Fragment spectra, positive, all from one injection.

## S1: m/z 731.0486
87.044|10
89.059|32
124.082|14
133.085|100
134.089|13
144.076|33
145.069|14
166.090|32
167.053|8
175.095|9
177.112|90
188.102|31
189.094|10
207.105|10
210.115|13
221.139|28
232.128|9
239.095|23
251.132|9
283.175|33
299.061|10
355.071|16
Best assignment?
Low-mass fragments fit 144.076 C5H10N3O2+, 89.059 C4H9O2+, 87.044 C4H7O2+. Often a marker: 89.059 (polyethylene glycol unit); isomers are possible. RT 528 s.

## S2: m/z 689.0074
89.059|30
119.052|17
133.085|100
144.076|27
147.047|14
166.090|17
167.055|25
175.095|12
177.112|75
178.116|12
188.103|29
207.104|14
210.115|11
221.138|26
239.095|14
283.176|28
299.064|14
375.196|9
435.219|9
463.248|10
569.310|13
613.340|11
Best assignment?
Low-mass fragments fit 144.076 C5H10N3O2+, 89.059 C4H9O2+. Often a marker: 89.059 (polyethylene glycol unit); isomers are possible. RT 532 s.

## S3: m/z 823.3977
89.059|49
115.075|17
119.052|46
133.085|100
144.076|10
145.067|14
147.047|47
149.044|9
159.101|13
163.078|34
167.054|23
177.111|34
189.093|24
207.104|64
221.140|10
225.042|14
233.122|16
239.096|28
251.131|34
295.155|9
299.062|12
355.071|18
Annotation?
Low-mass fragments fit 144.076 C5H10N3O2+, 89.059 C4H9O2+. Often a marker: 89.059 (polyethylene glycol unit); isomers are possible. RT 541 s.

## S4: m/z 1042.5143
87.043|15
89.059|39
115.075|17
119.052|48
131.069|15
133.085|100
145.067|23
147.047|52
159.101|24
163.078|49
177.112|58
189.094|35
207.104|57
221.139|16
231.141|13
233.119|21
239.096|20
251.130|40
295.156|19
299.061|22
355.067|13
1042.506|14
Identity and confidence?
Low-mass fragments fit 89.059 C4H9O2+, 87.043 C4H7O2+. Often a marker: 89.059 (polyethylene glycol unit); isomers are possible. RT 552 s.

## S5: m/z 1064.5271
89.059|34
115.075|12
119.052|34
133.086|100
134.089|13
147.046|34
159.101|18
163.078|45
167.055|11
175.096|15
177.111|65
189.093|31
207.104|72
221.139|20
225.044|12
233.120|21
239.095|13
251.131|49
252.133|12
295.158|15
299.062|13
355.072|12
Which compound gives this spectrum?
Low-mass fragments fit 89.059 C4H9O2+. Often a marker: 89.059 (polyethylene glycol unit); isomers are possible. RT 553 s.

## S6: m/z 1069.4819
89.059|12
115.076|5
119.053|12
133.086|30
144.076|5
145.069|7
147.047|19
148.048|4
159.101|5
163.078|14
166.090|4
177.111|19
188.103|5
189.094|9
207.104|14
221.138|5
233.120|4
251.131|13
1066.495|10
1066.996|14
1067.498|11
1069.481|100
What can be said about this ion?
Low-mass fragments fit 144.076 C5H10N3O2+, 115.076 C6H11O2+, 89.059 C4H9O2+. Often a marker: 89.059 (polyethylene glycol unit); isomers are possible. RT 554 s.

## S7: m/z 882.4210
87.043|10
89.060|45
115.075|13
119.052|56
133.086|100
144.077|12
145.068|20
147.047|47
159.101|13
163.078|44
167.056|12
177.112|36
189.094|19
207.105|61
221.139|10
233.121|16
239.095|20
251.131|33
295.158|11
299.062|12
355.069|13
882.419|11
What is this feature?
Low-mass fragments fit 89.060 C4H9O2+, 87.043 C4H7O2+. Often a marker: 89.060 (polyethylene glycol unit); isomers are possible. RT 565 s.

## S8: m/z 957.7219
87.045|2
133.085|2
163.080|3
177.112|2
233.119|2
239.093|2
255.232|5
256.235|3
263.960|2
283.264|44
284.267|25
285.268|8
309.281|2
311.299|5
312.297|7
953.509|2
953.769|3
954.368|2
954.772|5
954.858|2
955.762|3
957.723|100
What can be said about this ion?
Ion formula probably C52H102NaO13+. Another ion of the same compound would help confirm this. RT 576 s.

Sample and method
Source: Homo sapiens
Acquired on: maXis
Preparation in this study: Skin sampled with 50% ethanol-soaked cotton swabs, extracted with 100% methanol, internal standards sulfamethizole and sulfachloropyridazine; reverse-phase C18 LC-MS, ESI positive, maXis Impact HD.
Sample metadata: side: Right; material: hand skin swab; method: reverse phase C18, ESI positive, maXis Impact HD; extract: methanol 100%; treatment: immunosuppressant therapy after organ transplant; clinical group: transplant recipients, chronic illness; time: lab visit
Title: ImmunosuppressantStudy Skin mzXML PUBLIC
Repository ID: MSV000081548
